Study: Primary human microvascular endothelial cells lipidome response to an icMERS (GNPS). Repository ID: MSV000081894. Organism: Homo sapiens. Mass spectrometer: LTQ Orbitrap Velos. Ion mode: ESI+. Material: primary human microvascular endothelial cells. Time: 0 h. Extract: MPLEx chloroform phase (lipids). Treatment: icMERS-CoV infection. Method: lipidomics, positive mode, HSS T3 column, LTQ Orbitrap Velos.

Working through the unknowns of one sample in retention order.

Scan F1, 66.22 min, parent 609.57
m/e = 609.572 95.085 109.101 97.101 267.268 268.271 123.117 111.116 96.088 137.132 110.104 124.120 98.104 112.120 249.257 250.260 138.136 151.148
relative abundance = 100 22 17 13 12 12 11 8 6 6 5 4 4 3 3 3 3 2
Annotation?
Tentative composition C39H75O4+. What was isolated is the M+2 isotope of that ion.

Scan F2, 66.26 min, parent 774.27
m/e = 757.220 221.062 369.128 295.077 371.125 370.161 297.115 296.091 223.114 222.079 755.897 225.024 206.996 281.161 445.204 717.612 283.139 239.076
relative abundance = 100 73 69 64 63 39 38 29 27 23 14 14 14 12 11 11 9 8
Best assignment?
Likely siloxane background ion. This scan alone may not settle the call.

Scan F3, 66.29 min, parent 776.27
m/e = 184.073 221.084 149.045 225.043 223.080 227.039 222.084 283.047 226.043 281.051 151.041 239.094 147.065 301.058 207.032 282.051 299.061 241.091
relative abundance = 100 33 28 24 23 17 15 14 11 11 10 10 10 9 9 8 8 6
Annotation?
Likely siloxane background ion. This scan alone may not settle the call.

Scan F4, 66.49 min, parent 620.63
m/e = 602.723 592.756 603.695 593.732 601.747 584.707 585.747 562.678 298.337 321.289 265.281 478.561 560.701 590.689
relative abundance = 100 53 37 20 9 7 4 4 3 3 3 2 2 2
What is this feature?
Likely inorganic or metal-containing ion.

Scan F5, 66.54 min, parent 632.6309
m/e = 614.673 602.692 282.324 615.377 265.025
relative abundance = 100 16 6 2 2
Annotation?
Likely inorganic or metal-containing ion.

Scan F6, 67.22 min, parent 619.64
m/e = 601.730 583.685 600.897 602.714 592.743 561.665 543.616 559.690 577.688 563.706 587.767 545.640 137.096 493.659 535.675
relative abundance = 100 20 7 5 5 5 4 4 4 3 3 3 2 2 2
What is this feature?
Likely inorganic or metal-containing ion.

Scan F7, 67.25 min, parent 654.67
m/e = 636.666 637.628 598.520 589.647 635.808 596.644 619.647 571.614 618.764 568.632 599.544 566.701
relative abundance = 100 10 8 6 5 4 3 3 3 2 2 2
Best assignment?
Likely inorganic or metal-containing ion.

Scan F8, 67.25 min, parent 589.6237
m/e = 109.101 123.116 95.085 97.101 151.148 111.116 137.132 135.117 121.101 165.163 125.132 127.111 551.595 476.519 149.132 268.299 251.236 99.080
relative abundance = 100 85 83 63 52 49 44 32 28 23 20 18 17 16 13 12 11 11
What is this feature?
By mass alone: 165.163 C12H21+, 151.148 C11H19+, 149.132 C11H17+, 137.132 C10H17+, 135.117 C10H15+, 127.111 C8H15O+, 125.132 C9H17+, 123.116 C9H15+, 121.101 C9H13+, 111.116 C8H15+, 109.101 C8H13+, 99.080 C6H11O+, 97.101 C7H13+, 95.085 C7H11+. No formula scored well. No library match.

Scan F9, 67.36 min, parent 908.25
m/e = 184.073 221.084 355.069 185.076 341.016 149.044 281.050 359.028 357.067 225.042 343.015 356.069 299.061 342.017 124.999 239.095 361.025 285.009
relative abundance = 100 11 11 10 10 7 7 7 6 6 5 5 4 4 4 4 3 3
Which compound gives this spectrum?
Likely siloxane background ion.

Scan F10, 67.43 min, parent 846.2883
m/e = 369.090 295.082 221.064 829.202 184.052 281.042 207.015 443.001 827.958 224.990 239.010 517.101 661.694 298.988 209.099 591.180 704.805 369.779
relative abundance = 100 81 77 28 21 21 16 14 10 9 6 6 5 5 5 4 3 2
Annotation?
Likely siloxane background ion. This scan alone may not settle the call.

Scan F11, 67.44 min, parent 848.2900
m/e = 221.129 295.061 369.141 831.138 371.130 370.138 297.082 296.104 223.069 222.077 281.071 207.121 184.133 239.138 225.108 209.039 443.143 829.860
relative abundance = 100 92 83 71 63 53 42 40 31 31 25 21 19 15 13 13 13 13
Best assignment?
Likely siloxane background ion. This scan alone may not settle the call.

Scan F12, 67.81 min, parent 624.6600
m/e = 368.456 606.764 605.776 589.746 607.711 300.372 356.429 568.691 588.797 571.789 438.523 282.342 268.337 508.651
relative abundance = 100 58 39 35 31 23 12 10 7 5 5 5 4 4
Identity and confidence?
Likely inorganic or metal-containing ion.

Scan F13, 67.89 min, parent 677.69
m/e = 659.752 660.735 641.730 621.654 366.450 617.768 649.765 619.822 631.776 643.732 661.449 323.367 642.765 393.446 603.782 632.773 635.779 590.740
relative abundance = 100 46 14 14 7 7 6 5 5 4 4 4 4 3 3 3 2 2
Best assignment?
Likely inorganic or metal-containing ion.

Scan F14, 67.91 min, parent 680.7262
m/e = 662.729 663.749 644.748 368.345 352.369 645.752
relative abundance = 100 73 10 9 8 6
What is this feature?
Likely inorganic or metal-containing ion.

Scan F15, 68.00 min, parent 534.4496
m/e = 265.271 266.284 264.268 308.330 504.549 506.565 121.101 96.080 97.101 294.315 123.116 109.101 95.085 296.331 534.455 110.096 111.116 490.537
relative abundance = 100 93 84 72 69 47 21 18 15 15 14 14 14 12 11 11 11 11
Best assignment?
By mass alone: 123.116 C9H15+, 121.101 C9H13+, 111.116 C8H15+, 110.096 C7H12N+, 109.101 C8H13+, 97.101 C7H13+, 96.080 C6H10N+, 95.085 C7H11+. No formula scored well. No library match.

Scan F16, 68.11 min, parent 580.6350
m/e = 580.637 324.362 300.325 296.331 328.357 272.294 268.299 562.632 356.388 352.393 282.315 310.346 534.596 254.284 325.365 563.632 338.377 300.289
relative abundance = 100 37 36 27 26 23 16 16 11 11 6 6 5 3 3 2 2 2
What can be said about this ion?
No formula scored well. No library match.

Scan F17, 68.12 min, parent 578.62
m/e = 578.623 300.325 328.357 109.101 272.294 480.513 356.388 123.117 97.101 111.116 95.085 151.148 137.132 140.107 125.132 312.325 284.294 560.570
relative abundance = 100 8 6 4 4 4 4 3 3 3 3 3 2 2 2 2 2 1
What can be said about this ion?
By mass alone: 151.148 C11H19+, 140.107 C8H14NO+, 137.132 C10H17+, 125.132 C9H17+, 123.117 C9H15+, 111.116 C8H15+, 109.101 C8H13+, 97.101 C7H13+, 95.085 C7H11+. No formula scored well. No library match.

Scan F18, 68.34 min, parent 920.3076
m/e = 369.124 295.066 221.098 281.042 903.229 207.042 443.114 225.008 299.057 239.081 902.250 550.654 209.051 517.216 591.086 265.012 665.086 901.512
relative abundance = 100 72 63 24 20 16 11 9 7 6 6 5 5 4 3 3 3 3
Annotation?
Likely siloxane background ion. This scan alone may not settle the call.

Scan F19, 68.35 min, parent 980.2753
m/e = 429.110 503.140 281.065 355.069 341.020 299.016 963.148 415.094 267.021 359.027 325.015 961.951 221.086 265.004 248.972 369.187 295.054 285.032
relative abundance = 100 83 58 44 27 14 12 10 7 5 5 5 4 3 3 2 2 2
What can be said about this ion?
Likely siloxane background ion. This scan alone may not settle the call.

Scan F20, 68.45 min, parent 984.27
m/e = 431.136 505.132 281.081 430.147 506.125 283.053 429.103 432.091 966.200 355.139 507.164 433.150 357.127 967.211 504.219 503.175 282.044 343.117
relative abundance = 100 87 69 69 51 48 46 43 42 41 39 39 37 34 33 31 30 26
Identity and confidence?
Likely siloxane background ion. This scan alone may not settle the call.

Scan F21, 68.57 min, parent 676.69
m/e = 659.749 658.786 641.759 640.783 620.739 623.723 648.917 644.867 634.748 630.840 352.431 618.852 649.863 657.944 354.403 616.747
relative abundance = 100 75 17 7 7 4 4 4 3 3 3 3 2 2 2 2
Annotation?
Likely inorganic or metal-containing ion.

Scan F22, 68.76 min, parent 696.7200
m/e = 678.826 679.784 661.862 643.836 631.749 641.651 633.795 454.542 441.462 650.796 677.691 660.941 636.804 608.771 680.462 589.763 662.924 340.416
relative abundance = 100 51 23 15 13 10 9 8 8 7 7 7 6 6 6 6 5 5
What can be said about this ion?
Likely inorganic or metal-containing ion.

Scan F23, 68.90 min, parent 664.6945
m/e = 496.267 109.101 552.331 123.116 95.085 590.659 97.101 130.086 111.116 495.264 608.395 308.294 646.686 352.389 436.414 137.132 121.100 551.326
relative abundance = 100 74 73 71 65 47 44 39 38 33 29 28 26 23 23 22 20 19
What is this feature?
By mass alone: 137.132 C10H17+, 130.086 C6H12NO2+, 123.116 C9H15+, 121.100 C9H13+, 111.116 C8H15+, 109.101 C8H13+, 97.101 C7H13+, 95.085 C7H11+. No formula scored well. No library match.

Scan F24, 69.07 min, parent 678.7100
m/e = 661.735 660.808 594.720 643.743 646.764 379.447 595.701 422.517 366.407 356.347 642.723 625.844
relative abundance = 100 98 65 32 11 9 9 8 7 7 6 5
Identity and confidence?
Likely inorganic or metal-containing ion.

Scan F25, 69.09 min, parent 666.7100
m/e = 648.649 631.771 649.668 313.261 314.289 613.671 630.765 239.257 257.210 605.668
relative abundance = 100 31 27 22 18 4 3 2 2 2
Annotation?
Likely inorganic or metal-containing ion.
